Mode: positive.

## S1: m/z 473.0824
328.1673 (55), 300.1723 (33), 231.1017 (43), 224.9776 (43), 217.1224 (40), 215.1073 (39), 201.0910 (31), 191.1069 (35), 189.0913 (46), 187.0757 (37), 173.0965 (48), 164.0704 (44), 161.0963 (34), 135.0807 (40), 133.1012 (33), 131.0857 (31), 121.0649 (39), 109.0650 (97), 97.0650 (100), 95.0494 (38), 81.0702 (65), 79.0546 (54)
C21H29Cl3KO3+; most likely C21H29Cl3O3 as [M+K]+. No structure assigned. Confidence 0.77. Retention time: 7.5 min.
Structure candidates for C21H29Cl3O3 [M+K]+, most likely first: 0.46 Cloxotestosterone, CC12CCC(=O)C=C1CCC1C2CCC2(C)C(OC(O)C(Cl)(Cl)Cl)CCC12 | 0.54 something else
Fragment ions: 217.1224 C14H17O2+ | 215.1073 C14H15O2+ | 201.0910 C13H13O2+ | 191.1069 C12H15O2+ | 189.0913 C12H13O2+ | 187.0757 C12H11O2+ | 173.0965 C12H13O+ | 161.0963 C11H13O+ | 135.0807 C9H11O+ | 133.1012 C10H13+ | 131.0857 C10H11+ | 121.0649 C8H9O+ | 109.0650 C7H9O+ | 97.0650 C6H9O+ | 95.0494 C6H7O+ | 81.0702 C6H9+ | 79.0546 C6H7+

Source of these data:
Source given for the study: environmental samples
MS platform: Q Exactive
Study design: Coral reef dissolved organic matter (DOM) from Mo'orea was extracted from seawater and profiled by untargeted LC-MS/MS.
Material: seawater DOM (PPL extract)
Setting: coral reef, Mo'orea
Method: Q Exactive LC-MS/MS, PPL extract
Study: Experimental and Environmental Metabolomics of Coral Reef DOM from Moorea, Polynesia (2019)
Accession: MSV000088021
